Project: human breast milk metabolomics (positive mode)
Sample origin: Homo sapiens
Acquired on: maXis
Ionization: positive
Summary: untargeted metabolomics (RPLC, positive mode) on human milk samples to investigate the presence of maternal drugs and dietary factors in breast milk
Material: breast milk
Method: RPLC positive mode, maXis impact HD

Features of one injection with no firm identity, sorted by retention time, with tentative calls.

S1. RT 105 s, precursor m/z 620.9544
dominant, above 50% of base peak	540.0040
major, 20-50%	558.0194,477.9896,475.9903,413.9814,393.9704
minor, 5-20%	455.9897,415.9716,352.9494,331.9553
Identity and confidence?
Likely inorganic or metal-containing ion.

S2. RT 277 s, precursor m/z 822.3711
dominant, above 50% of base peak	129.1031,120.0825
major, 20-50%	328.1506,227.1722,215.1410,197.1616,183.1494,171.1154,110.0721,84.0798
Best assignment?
By mass alone: 84.0798 C5H10N+. Formula: undetermined. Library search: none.

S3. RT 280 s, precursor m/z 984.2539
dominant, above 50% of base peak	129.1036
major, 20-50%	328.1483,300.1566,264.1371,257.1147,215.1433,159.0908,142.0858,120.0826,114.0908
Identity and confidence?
Formula: undetermined. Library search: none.

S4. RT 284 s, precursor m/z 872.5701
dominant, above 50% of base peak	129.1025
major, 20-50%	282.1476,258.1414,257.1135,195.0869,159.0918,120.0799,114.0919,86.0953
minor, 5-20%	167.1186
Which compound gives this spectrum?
By mass alone: 86.0953 C5H12N+. Formula: undetermined. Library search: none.

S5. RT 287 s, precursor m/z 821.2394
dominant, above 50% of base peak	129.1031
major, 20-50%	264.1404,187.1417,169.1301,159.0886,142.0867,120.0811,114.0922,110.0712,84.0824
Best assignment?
By mass alone: 84.0824 C5H10N+. Formula: undetermined. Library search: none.

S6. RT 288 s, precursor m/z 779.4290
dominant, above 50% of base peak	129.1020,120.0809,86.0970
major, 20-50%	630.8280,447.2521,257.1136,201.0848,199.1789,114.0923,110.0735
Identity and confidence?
By mass alone: 86.0970 C5H12N+. Formula: undetermined. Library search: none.
